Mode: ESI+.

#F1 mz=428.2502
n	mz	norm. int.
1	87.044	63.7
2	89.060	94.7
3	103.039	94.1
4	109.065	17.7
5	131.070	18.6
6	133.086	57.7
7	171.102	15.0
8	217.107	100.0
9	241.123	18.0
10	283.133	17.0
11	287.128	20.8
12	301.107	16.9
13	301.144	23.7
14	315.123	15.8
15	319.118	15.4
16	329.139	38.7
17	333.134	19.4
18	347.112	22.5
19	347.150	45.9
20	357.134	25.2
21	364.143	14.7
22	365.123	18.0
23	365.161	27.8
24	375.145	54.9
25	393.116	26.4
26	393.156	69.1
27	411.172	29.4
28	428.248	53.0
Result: Ion C18H38NO10+, likely [M+NH4]+ of C18H34O10; structure open. This scan alone may not settle the call. Confidence 0.83. RT 280 s.
Structure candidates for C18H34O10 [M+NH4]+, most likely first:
- O=C1COCCOCCOCCOCCOCCOCCOCCOCCO1 (in silico), p=0.15
- something else, p=0.85
Peak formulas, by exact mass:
- 428.248 C18H38NO10+ precursor
- 217.107 C10H17O5+
- 171.102 C9H15O3+
- 133.086 C6H13O3+
- 131.070 C6H11O3+
- 109.065 C7H9O+
- 103.039 C4H7O3+
- 89.060 C4H9O2+
- 87.044 C4H7O2+

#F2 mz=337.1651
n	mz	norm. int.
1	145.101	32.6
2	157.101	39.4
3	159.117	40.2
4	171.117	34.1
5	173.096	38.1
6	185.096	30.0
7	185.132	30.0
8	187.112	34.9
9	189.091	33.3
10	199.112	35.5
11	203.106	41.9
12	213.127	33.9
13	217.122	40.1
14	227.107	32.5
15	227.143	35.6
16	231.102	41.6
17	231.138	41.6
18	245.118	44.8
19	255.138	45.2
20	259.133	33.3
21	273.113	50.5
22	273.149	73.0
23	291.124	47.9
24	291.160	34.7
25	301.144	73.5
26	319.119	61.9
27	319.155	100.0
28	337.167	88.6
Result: Precursor loses H2O to 319.155, 2 H2O to 301.144, C2H6O to 291.124, CH2O2 + H2O to 273.149. Low-mass fragments fit 171.117 C13H15+, 159.117 C12H15+, 157.101 C12H13+, 145.101 C11H13+. Formula: undetermined. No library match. RT 308 s.

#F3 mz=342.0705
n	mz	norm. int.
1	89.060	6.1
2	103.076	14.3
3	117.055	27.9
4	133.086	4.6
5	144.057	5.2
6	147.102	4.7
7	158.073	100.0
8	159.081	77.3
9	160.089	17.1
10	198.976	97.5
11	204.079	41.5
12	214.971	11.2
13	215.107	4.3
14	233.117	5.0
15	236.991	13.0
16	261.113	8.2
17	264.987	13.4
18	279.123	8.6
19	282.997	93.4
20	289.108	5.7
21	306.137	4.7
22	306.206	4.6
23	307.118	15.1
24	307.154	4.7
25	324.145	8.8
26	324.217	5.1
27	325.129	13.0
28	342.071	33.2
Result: Ion formula probably C15H21BrNO3+. Confidence 0.65. RT 275 s.
Peak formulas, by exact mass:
- 342.071 C15H21BrNO3+ precursor
- 282.997 C12H12BrO3+
- 264.987 C12H10BrO2+
- 236.991 C11H10BrO+
- 233.117 C14H17O3+
- 215.107 C14H15O2+
- 214.971 C8H8BrO2+
- 204.079 C12H12O3+•
- 198.976 C8H8BrO+
- 160.089 C11H12O+•
- 159.081 C11H11O+
- 158.073 C11H10O+•
- 147.102 C7H15O3+
- 117.055 C5H9O3+
- 103.076 C5H11O2+

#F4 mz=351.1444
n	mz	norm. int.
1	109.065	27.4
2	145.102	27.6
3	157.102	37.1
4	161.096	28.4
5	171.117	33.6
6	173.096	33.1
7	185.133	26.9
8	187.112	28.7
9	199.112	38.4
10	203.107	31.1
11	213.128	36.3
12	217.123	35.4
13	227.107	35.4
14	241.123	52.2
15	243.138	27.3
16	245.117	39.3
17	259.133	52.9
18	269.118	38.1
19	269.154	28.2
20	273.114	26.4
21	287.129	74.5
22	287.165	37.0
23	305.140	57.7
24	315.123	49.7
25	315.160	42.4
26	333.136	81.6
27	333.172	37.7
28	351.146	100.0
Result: Ion C18H23O7+, likely [M+H]+ of C18H22O7; structure open. Confidence 0.89. RT 304 s.
Peak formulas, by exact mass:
- 351.146 C18H23O7+ precursor
- 315.123 C18H19O5+
- 269.118 C17H17O3+
- 259.133 C16H19O3+
- 245.117 C15H17O3+
- 243.138 C16H19O2+
- 241.123 C16H17O2+
- 227.107 C15H15O2+
- 217.123 C14H17O2+
- 213.128 C15H17O+
- 203.107 C13H15O2+
- 199.112 C14H15O+
- 187.112 C13H15O+
- 185.133 C14H17+
- 173.096 C12H13O+
- 171.117 C13H15+
- 161.096 C11H13O+
- 157.102 C12H13+
- 145.102 C11H13+
- 109.065 C7H9O+

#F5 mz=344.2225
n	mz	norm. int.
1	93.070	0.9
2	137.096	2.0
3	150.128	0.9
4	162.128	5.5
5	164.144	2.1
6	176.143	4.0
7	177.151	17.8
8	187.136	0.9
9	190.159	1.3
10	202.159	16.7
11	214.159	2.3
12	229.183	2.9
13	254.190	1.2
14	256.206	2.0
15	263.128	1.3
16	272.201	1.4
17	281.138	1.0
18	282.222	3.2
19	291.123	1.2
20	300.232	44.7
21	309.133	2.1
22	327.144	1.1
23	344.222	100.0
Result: Ion C21H30NO3+, likely [M+H]+ of C21H29NO3; structure open. Likely class: Pyridines and derivatives. Confidence 0.71. RT 309 s.
Structure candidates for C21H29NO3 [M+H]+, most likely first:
- CCc1cc(CCC2(C3CCCC3)CC(=O)CC(=O)O2)cc(CC)n1, p=0.30
- something else, p=0.70
Peak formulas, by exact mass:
- 344.222 C21H30NO3+ precursor
- 300.232 C20H30NO+
- 282.222 C20H28N+
- 256.206 C18H26N+
- 214.159 C15H20N+
- 202.159 C14H20N+
- 177.151 C12H19N+•
- 176.143 C12H18N+
- 164.144 C11H18N+
- 162.128 C11H16N+
- 137.096 C9H13O+

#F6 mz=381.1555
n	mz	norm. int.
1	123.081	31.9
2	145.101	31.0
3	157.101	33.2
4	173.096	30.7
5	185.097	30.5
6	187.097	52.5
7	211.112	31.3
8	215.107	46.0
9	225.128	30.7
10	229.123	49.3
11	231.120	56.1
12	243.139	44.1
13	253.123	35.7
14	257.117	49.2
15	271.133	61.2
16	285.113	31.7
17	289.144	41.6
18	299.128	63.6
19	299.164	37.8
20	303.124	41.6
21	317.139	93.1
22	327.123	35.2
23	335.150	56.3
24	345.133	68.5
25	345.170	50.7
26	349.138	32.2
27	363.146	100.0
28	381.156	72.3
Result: Ion C19H25O8+, likely [M+H]+ of C19H24O8; structure open. Confidence 0.95. RT 303 s.
Peak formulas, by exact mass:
- 381.156 C19H25O8+ precursor
- 345.133 C19H21O6+
- 335.150 C18H23O6+
- 327.123 C19H19O5+
- 317.139 C18H21O5+
- 303.124 C17H19O5+
- 299.128 C18H19O4+
- 289.144 C17H21O4+
- 285.113 C17H17O4+
- 271.133 C17H19O3+
- 257.117 C16H17O3+
- 253.123 C17H17O2+
- 243.139 C16H19O2+
- 229.123 C15H17O2+
- 225.128 C16H17O+
- 215.107 C14H15O2+
- 211.112 C15H15O+
- 187.097 C9H15O4+
- 185.097 C13H13O+
- 173.096 C12H13O+
- 157.101 C12H13+
- 145.101 C11H13+
- 123.081 C8H11O+

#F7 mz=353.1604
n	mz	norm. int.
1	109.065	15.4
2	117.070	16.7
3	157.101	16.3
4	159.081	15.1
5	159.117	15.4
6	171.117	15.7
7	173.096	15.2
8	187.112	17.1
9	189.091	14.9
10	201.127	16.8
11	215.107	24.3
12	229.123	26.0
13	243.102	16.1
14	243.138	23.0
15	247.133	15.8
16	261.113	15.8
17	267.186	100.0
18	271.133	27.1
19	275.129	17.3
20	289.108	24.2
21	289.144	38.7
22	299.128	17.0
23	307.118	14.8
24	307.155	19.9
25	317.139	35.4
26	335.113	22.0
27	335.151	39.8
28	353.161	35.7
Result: Ion C18H25O7+, likely [M+H]+ of C18H24O7; structure open. Confidence 0.94. RT 295 s.
Peak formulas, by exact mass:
- 353.161 C18H25O7+ precursor
- 317.139 C18H21O5+
- 307.155 C17H23O5+
- 307.118 C16H19O6+
- 299.128 C18H19O4+
- 289.144 C17H21O4+
- 289.108 C16H17O5+
- 275.129 C16H19O4+
- 271.133 C17H19O3+
- 261.113 C15H17O4+
- 247.133 C15H19O3+
- 243.138 C16H19O2+
- 243.102 C15H15O3+
- 229.123 C15H17O2+
- 215.107 C14H15O2+
- 201.127 C14H17O+
- 189.091 C12H13O2+
- 187.112 C13H15O+
- 173.096 C12H13O+
- 171.117 C13H15+
- 159.117 C12H15+
- 159.081 C11H11O+
- 157.101 C12H13+
- 117.070 C9H9+
- 109.065 C7H9O+

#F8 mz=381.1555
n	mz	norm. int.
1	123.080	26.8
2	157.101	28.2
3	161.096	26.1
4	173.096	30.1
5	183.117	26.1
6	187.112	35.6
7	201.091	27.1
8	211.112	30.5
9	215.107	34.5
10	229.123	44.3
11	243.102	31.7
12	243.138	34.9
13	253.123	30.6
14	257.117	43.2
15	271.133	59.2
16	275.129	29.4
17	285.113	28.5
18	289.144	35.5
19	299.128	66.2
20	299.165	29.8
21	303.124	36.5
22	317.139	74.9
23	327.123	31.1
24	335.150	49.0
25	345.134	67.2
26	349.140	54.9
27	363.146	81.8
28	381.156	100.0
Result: Ion C19H25O8+, likely [M+H]+ of C19H24O8; structure open. Confidence 0.95. RT 284 s.
Peak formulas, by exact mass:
- 381.156 C19H25O8+ precursor
- 345.134 C19H21O6+
- 335.150 C18H23O6+
- 327.123 C19H19O5+
- 317.139 C18H21O5+
- 299.128 C18H19O4+
- 289.144 C17H21O4+
- 285.113 C17H17O4+
- 275.129 C16H19O4+
- 271.133 C17H19O3+
- 257.117 C16H17O3+
- 253.123 C17H17O2+
- 243.138 C16H19O2+
- 243.102 C15H15O3+
- 229.123 C15H17O2+
- 215.107 C14H15O2+
- 211.112 C15H15O+
- 201.091 C13H13O2+
- 187.112 C13H15O+
- 183.117 C14H15+
- 173.096 C12H13O+
- 161.096 C11H13O+
- 157.101 C12H13+
- 123.080 C8H11O+

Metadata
Source given for the study: environmental samples
MS platform: Q Exactive
Study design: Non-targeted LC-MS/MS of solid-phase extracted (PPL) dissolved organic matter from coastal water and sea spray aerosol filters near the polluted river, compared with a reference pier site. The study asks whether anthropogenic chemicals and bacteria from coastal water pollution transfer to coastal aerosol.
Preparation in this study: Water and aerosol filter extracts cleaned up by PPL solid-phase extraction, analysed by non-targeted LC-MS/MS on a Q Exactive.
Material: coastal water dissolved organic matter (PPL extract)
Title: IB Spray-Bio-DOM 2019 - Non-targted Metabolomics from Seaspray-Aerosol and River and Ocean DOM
